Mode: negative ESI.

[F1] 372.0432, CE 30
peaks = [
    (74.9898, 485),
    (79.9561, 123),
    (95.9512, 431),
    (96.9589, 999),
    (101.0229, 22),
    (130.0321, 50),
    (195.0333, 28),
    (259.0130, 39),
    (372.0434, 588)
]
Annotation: Tentative formulas, best first: C11H18NO9S2-, score 0.32. It comes off at 6.0 min.

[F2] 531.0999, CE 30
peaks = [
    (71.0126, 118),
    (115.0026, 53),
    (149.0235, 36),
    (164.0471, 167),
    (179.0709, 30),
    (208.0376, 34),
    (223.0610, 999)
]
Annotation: Tentative formulas, best first: C22H27O11S2-, score 0.50. Small ions: 115.0026 C4H3O4-, 71.0126 C3H3O2-. It comes off at 6.1 min.

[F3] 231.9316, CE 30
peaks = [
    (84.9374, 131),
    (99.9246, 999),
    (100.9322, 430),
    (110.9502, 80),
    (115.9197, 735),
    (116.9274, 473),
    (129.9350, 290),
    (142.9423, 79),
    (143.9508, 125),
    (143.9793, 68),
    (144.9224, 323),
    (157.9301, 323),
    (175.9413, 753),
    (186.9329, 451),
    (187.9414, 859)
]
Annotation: Reads as inorganic or metal-containing ion. It comes off at 6.1 min.

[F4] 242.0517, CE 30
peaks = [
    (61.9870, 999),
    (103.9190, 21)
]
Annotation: Reads as inorganic or metal-containing ion. A better scan would help confirm this. It comes off at 6.2 min.

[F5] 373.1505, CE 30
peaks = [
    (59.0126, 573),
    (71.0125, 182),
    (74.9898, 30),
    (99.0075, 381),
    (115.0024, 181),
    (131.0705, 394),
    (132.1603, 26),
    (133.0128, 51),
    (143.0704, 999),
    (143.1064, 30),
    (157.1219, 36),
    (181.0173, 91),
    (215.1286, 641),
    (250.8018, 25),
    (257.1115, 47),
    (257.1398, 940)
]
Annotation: Tentative formulas, best first: C18H21N4O5-, score 0.12. Small ions: 115.0024 C4H3O4-, 99.0075 C4H3O3-, 71.0125 C3H3O2-, 59.0126 C2H3O2-. It comes off at 6.2 min.

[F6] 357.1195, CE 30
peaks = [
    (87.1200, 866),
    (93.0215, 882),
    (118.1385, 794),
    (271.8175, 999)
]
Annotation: Ion formula probably C16H21O9-. This ion alone may not settle the call. Much of the strong signal is not assigned to this ion. It comes off at 6.2 min.

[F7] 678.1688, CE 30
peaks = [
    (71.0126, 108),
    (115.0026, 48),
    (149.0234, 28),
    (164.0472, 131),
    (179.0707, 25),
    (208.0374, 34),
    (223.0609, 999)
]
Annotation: Tentative formulas, best first: C30H32NO17-, score 0.52. If right, neutral C30H33NO17, [M-H]-. Assuming C30H32NO17-: assigned ions: 115.0026 C4H3O4-, 71.0126 C3H3O2-. It comes off at 6.2 min.

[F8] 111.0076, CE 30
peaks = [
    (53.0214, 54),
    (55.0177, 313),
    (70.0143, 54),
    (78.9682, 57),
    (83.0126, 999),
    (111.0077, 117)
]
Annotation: Precursor loses CO to 83.0126. Small ions: 55.0177 C3H3O-. It comes off at 6.3 min.

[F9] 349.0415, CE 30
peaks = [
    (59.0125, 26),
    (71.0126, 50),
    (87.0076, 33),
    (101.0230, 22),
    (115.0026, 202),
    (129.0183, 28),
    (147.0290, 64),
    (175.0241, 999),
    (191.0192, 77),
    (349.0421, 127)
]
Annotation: Ion formula probably C12H13O12-. It comes off at 6.3 min.
Annotated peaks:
349.0421 C12H13O12- precursor
191.0192 C6H7O7-
175.0241 C6H7O6-
147.0290 C5H7O5-
115.0026 C4H3O4-
71.0126 C3H3O2-
Ranked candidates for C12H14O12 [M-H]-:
O=C(O)CC(O)(CC(=O)OC1=C(O)C(=O)OC1C(O)CO)C(=O)O 0.17
O=C1OC(C(O)CO)C(O)=C1OC(=O)C(O)C1OC(=O)C(O)C1O (in silico) 0.03
none of these 0.80

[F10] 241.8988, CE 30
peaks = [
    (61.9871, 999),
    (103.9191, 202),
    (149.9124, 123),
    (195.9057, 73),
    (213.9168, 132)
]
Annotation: Reads as inorganic or metal-containing ion. The spectrum may be mixed. It comes off at 6.3 min.

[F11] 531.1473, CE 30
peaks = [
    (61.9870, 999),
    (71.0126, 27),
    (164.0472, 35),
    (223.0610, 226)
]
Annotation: Tentative formulas, best first: C21H27N2O14-, score 0.11. The spectrum may be mixed. It comes off at 6.3 min.

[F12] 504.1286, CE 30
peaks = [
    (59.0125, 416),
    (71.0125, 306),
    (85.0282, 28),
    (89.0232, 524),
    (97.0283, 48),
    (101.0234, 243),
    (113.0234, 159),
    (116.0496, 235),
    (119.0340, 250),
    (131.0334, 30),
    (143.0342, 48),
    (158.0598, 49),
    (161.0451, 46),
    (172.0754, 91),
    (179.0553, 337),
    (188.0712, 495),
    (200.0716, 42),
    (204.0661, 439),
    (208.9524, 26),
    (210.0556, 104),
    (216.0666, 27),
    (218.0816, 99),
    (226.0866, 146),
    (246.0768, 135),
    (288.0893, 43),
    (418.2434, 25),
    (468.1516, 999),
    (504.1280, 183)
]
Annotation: Likely formula C21H27NO11 ([M+Cl]-, ion C21H27ClNO11-). It comes off at 6.4 min.
Annotated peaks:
504.1280 C21H27ClNO11- precursor
246.0768 C13H12NO4-
226.0866 C14H12NO2-
218.0816 C12H12NO3-
210.0556 C13H8NO2-
204.0661 C11H10NO3-
188.0712 C11H10NO2-
179.0553 C6H11O6-
172.0754 C11H10NO-
161.0451 C6H9O5-
158.0598 C10H8NO-
143.0342 C6H7O4-
119.0340 C4H7O4-
116.0496 C8H6N-
113.0234 C5H5O3-
101.0234 C4H5O3-
97.0283 C5H5O2-
89.0232 C3H5O3-
71.0125 C3H3O2-
59.0125 C2H3O2-
Ranked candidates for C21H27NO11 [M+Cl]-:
O=C1OC(C(CO)OC2OC(CO)C(O)C(O)C2O)C(O)C1(O)Cc1c[nH]c2ccccc12 0.21
O=C1OC(C(O)CO)C(OC2OC(CO)C(O)C(O)C2O)C1(O)Cc1c[nH]c2ccccc12 (in silico) 0.03
none of these 0.76

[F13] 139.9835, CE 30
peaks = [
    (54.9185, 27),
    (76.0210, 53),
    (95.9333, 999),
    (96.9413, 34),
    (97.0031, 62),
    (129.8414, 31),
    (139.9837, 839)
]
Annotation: [M-H]- of C2H7NO2S2; best candidate, uncertain: [hydroxysulfonothioyl(methyl)amino]methane, CN(C)S(=O)(O)=S. It comes off at 6.4 min.
Annotated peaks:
139.9837 C2H6NO2S2- precursor
76.0210 C2H6NS-
Ranked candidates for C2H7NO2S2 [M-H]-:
[hydroxysulfonothioyl(methyl)amino]methane, CN(C)S(=O)(O)=S 0.51
Thiotaurine, NCCS(=O)(O)=S 0.12
(hydroxysulfonothioylamino)ethane, CCNS(=O)(O)=S 0.04
none of these 0.33

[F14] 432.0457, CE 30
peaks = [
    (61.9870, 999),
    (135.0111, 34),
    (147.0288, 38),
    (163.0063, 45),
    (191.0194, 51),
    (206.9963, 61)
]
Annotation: Tentative formulas, best first: C12H20NO12P2-, score 0.67; C12H18NO14S-, score 0.13. It comes off at 6.4 min.

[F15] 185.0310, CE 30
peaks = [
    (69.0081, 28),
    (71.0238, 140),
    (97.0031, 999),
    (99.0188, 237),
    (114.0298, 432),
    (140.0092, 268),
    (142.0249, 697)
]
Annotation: Ion formula probably C5H5N4O4-. It comes off at 6.4 min.
Annotated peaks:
142.0249 C4H4N3O3-
140.0092 C4H2N3O3-
114.0298 C3H4N3O2-
99.0188 C3H3N2O2-
97.0031 C3HN2O2-
71.0238 C2H3N2O-

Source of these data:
Sample origin: Arabidopsis thaliana
Acquired on: Thermo Q Exactive HF hybrid Orbitrap
Preparation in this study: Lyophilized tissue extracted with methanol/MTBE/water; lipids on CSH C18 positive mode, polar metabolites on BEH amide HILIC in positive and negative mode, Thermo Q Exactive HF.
Method: HILIC amide, negative mode
Material: plant tissue
Title: Arabidopsis Nit1 knockout metabolomics
